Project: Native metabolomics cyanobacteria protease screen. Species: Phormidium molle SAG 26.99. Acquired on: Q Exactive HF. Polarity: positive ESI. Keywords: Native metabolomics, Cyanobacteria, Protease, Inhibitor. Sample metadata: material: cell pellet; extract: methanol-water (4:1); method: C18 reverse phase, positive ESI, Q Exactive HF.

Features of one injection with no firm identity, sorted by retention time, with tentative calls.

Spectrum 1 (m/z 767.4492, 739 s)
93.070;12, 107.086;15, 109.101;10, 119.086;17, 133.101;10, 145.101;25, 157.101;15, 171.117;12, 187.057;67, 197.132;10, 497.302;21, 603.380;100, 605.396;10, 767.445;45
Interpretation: Assigned ions: 187.057 C6H12NaO5+, 171.117 C13H15+, 157.101 C12H13+, 145.101 C11H13+, 119.086 C9H11+, 107.086 C8H11+. Likely formula C46H64O8 ([M+Na]+, ion C46H64NaO8+). Class: Prenol lipids. Estimated probability 0.85.

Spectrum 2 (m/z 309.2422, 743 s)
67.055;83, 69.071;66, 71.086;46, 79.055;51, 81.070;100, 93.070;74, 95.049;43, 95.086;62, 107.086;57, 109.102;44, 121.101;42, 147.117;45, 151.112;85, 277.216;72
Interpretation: Fragment formulas: 277.216 C18H29O2+, 151.112 C10H15O+, 93.070 C7H9+, 81.070 C6H9+, 69.071 C5H9+, 67.055 C5H7+. A weak lead: FA 18:3;O methyl ester, C19H32O3, [M+H]+. Estimated probability 0.50.

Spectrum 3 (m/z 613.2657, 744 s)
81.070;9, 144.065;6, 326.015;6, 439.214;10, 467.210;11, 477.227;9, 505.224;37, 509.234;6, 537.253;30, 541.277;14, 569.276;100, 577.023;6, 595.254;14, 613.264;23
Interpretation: Main product ions: 569.276 C33H37N4O5+, 467.210 C28H27N4O3+, 81.070 C6H9+. Tentative composition C34H37N4O7+. Class: Tetrapyrroles and derivatives. Estimated probability 0.79.
Chance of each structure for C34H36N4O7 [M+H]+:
- C=Cc1c2[nH]c(c1C)C=C1NC(=C(CC(=O)O)c3[nH]c(c(C)c3C(=O)O)C=c3[nH]c(c(C=O)c3CC)=C2)C(CCC(=O)O)C1C (8%)
- C=Cc1c(C)c2[nH]c1=Cc1[nH]c(c(CC)c1C=O)Cc1[nH]c(c(C(=O)O)c1C)C(CC(=O)O)=C1N=C(C=2)C(C)C1CCC(=O)O (4%)
- something else (88%)

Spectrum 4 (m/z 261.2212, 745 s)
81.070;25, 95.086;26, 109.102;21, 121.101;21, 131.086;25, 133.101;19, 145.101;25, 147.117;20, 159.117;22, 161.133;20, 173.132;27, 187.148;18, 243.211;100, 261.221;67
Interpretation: Main product ions: 243.211 C18H27+, 173.132 C13H17+, 145.101 C11H13+, 95.086 C7H11+. A weak lead: FA 18:3, C18H30O2, [M+H-H2O]+. Estimated probability 0.52.

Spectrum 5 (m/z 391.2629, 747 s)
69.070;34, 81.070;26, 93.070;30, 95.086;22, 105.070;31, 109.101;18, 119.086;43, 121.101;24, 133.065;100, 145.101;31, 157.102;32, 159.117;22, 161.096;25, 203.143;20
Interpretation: Main product ions: 157.102 C12H13+, 145.101 C11H13+, 133.065 C9H9O+, 119.086 C9H11+, 105.070 C8H9+, 69.070 C5H9+. Tentative composition C27H35O2+. Estimated probability 0.61.
Chance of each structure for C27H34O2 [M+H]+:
- CC(C=CC=O)=CC=CC=C(C)C=CC=C(C)C=CC1=C(C)C(=O)CCC1(C)C (in silico) (21%)
- something else (79%)

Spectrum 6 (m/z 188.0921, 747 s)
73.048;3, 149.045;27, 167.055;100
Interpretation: Likely siloxane background ion. Estimated probability 0.95.

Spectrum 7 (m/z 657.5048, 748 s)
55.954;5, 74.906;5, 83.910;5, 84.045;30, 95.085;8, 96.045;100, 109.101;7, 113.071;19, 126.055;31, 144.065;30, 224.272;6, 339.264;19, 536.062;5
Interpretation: Formula candidates: C36H69N2O8+ (59% of fragment height). Low-mass fragments fit 126.055 C6H8NO2+, 113.071 C5H9N2O+, 96.045 C5H6NO+, 95.085 C7H11+, 84.045 C4H6NO+. Often a marker: 84.045 (glutamate or glutamine fragment); isomers are possible.

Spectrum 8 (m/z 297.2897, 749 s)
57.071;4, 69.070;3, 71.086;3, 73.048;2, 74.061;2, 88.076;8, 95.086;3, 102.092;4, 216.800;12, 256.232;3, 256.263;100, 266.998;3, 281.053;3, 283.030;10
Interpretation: Fragment formulas: 256.263 C16H34NO+, 88.076 C4H10NO+, 57.071 C4H9+. Tentative composition C18H37N2O+. Estimated probability 0.77.

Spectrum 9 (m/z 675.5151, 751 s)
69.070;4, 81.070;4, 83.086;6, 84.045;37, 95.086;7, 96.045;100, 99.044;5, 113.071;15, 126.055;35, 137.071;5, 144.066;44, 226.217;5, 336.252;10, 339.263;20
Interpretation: Low-mass fragments fit 144.066 C6H10NO3+, 126.055 C6H8NO2+, 113.071 C5H9N2O+, 96.045 C5H6NO+, 84.045 C4H6NO+. Often a marker: 84.045 (glutamate or glutamine fragment); isomers are possible.

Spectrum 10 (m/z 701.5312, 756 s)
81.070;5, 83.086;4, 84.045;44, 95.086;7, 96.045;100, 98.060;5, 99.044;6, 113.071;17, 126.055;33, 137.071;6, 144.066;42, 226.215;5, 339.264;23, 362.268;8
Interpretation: Low-mass fragments fit 144.066 C6H10NO3+, 126.055 C6H8NO2+, 113.071 C5H9N2O+, 96.045 C5H6NO+, 84.045 C4H6NO+. Often a marker: 84.045 (glutamate or glutamine fragment); isomers are possible.

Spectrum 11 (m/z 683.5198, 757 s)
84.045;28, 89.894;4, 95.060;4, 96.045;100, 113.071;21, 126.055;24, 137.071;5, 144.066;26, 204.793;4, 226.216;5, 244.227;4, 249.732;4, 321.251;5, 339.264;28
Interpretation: Fragments: 144.066 C6H10NO3+, 96.045 C5H6NO+, 84.045 C4H6NO+. Tentative composition C38H71N2O8+. Estimated probability 0.56.

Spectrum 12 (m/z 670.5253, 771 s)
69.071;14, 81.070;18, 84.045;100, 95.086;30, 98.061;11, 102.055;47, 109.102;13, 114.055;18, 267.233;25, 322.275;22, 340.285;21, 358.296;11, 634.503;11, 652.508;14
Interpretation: Main product ions: 322.275 C20H36NO2+, 267.233 C17H31O2+, 95.086 C7H11+. Tentative composition C38H72NO8+. Estimated probability 0.83.

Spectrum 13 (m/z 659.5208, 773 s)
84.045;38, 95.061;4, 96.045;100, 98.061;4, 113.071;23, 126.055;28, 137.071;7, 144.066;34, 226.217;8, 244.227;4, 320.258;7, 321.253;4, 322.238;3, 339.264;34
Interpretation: Main product ions: 144.066 C6H10NO3+, 126.055 C6H8NO2+, 96.045 C5H6NO+, 84.045 C4H6NO+. Tentative composition C36H71N2O8+. Estimated probability 0.56.

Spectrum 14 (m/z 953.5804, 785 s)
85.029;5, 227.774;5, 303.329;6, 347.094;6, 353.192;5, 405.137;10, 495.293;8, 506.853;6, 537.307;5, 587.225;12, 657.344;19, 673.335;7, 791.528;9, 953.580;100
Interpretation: Precursor loses C6H10O5 to 791.528. Low-mass fragments fit 85.029 C4H5O2+.

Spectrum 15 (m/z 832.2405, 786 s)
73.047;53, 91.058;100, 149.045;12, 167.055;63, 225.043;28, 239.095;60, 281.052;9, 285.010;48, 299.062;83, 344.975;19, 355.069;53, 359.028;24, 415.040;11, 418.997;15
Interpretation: Likely siloxane background ion. Estimated probability 0.95.

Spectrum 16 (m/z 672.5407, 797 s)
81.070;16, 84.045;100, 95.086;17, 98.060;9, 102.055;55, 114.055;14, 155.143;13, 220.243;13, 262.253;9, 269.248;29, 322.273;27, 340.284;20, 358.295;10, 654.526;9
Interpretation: Fragment formulas: 269.248 C17H33O2+, 102.055 C4H8NO2+, 95.086 C7H11+, 84.045 C4H6NO+. Likely formula C38H73NO8 ([M+H]+, ion C38H74NO8+). Estimated probability 0.82.

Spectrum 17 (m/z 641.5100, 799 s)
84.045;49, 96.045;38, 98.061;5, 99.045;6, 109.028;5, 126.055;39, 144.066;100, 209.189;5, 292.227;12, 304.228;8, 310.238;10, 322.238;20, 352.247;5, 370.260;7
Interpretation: Fragments: 322.238 C19H32NO3+, 310.238 C18H32NO3+, 144.066 C6H10NO3+, 126.055 C6H8NO2+, 96.045 C5H6NO+, 84.045 C4H6NO+. Tentative composition C36H69N2O7+. Estimated probability 0.62.

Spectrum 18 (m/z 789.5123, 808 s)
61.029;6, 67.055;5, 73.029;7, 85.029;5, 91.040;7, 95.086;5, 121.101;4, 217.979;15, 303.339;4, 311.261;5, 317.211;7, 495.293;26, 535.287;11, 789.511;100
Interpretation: Low-mass fragments fit 121.101 C9H13+, 91.040 C3H7O3+, 85.029 C4H5O2+, 61.029 C2H5O2+.

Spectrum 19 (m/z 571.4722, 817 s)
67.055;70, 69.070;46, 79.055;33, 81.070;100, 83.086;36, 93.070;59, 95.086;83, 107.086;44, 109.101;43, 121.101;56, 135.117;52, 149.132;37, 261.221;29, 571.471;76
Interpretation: Peaks explained: 135.117 C10H15+, 121.101 C9H13+, 95.086 C7H11+, 93.070 C7H9+, 81.070 C6H9+, 67.055 C5H7+. Tentative composition C37H63O4+. Estimated probability 0.73.

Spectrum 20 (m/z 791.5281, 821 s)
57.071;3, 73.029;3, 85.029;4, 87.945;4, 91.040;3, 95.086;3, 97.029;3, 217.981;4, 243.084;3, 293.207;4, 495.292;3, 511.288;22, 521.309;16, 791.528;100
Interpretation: Low-mass fragments fit 97.029 C5H5O2+, 95.086 C7H11+, 91.040 C3H7O3+, 85.029 C4H5O2+.

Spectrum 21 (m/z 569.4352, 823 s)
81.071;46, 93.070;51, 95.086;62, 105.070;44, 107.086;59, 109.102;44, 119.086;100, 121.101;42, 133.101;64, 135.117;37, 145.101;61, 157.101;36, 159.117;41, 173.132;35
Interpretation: Main product ions: 145.101 C11H13+, 133.101 C10H13+, 119.086 C9H11+, 95.086 C7H11+. [M+H]+ of C40H56O2; probably Zeaxanthin, CC(C=CC=C(C)C=CC1=C(C)CC(O)CC1(C)C)=CC=CC=C(C)C=CC=C(C)C=CC1=C(C)CC(O)CC1(C)C or a near isomer. Class: Prenol lipids. Estimated probability 0.79.
Chance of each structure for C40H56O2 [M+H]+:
- Zeaxanthin, CC(C=CC=C(C)C=CC1=C(C)CC(O)CC1(C)C)=CC=CC=C(C)C=CC=C(C)C=CC1=C(C)CC(O)CC1(C)C (43%)
- Isozeaxanthin, CC(C=CC=C(C)C=CC1=C(C)C(O)CCC1(C)C)=CC=CC=C(C)C=CC=C(C)C=CC1=C(C)C(O)CCC1(C)C (3%)
- something else (54%)

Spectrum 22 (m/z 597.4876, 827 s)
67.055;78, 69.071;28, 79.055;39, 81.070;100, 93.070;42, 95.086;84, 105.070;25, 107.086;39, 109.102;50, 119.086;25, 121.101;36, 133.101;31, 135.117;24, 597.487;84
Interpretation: Tentative composition C39H65O4+.

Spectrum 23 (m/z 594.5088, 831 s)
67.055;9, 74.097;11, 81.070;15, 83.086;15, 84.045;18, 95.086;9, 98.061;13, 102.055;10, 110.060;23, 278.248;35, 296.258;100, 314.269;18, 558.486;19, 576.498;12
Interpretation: Main product ions: 314.269 C18H36NO3+, 278.248 C18H32NO+, 83.086 C6H11+. Tentative composition C36H68NO5+. Estimated probability 0.83.

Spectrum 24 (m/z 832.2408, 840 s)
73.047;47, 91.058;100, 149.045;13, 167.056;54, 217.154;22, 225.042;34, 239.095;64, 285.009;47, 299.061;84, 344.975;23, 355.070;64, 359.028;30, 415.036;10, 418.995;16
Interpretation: Likely siloxane background ion. Estimated probability 0.95.

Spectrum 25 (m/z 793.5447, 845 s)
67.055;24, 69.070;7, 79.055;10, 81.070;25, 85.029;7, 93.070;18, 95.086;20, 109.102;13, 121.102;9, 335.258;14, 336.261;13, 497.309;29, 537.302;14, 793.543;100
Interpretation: Low-mass fragments fit 109.102 C8H13+, 95.086 C7H11+, 93.070 C7H9+, 81.070 C6H9+, 79.055 C6H7+.

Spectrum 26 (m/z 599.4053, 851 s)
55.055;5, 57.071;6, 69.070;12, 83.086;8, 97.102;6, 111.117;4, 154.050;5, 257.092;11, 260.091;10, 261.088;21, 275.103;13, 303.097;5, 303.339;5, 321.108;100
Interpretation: Low-mass fragments fit 154.050 C7H8NO3+, 97.102 C7H13+, 83.086 C6H11+, 69.070 C5H9+.

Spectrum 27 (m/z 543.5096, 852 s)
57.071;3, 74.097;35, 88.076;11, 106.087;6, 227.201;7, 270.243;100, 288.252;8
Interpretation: Fragment formulas: 270.243 C16H32NO2+, 227.201 C14H27O2+, 88.076 C4H10NO+, 74.097 C4H12N+. Likely formula C32H63NO4 ([M+NH4]+, ion C32H67N2O4+). Estimated probability 0.75.
Chance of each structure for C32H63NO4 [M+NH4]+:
- CCCCCCCCCCCCCCCC(=O)OCCN(CCO)C(=O)CCCCCCCCCCC (in silico) (20%)
- something else (80%)

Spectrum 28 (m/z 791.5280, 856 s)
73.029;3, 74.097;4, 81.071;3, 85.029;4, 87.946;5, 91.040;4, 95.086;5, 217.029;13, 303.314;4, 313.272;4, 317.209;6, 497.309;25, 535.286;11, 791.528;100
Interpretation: Main product ions: 497.309 C25H46NaO8+, 317.209 C18H30NaO3+, 95.086 C7H11+, 85.029 C4H5O2+. Tentative composition C43H76NaO11+. Estimated probability 0.68.

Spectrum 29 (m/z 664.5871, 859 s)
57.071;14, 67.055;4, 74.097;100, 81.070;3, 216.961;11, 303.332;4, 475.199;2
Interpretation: Fragment formulas: 74.097 C4H12N+, 57.071 C4H9+. Tentative composition C41H78NO5+. Estimated probability 0.59.
